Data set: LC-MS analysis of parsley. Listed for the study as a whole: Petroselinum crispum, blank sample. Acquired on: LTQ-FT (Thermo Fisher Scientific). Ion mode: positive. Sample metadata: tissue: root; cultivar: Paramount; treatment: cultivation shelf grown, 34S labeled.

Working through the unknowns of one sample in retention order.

Scan(SpectrumId="F1", PrecursorMz=595.1652, ChargeState="1+", RtSeconds=2583, Energy=35, mz=[271.102, 433.158], intensity=[999, 216], assignment=["C9H19O9+", ""])
Call: Best ion formula, uncertain: C27H31O15+. A better scan would help confirm this.

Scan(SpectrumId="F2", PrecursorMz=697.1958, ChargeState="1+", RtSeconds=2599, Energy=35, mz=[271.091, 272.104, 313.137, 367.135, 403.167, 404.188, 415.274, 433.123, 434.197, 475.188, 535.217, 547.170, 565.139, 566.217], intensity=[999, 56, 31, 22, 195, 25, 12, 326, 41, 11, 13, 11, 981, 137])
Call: Best ion formula, uncertain: C31H37O18+. A better scan would help confirm this. Much of the strong signal is not assigned to this ion.

Scan(SpectrumId="F3", PrecursorMz=638.2280, ChargeState="1+", RtSeconds=2609, Energy=35, mz=[209.065, 211.060, 213.152, 223.027, 230.971, 249.105, 269.248, 273.160, 301.216, 319.151, 337.099, 374.905, 392.812, 405.161, 411.206, 423.028, 440.515, 441.126, 458.331, 459.129, 476.129, 620.462], intensity=[22, 999, 16, 26, 54, 42, 15, 19, 101, 295, 20, 42, 111, 122, 44, 150, 50, 287, 67, 386, 64, 15], assignment=["", "C10H11O5+", "", "", "", "", "", "", "C20H29O2+", "", "", "", "", "C14H29O13+", "", "C13H13NO15+•", "", "C16H25O14+", "", "C23H23O10+", "", ""])
Call: Best ion formula, uncertain: C26H40NO17+.
Structure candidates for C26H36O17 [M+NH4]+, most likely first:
- 0.15 CC(=O)OC1OC(COC2OC(C)C(OC(C)=O)C(OC(C)=O)C2OC(C)=O)C(OC(C)=O)C(OC(C)=O)C1OC(C)=O
- 0.04 CC(=O)OCC1OC(OC(C)=O)C(OC2OC(C)C(OC(C)=O)C(OC(C)=O)C2OC(C)=O)C(OC(C)=O)C1OC(C)=O
- 0.03 CC(=O)OC1OC(COC2(C)OC3OC(C)C(OC(C)=O)C(OC(C)=O)C3O2)C(OC(C)=O)C(OC(C)=O)C1OC(C)=O
- 0.78 none of these
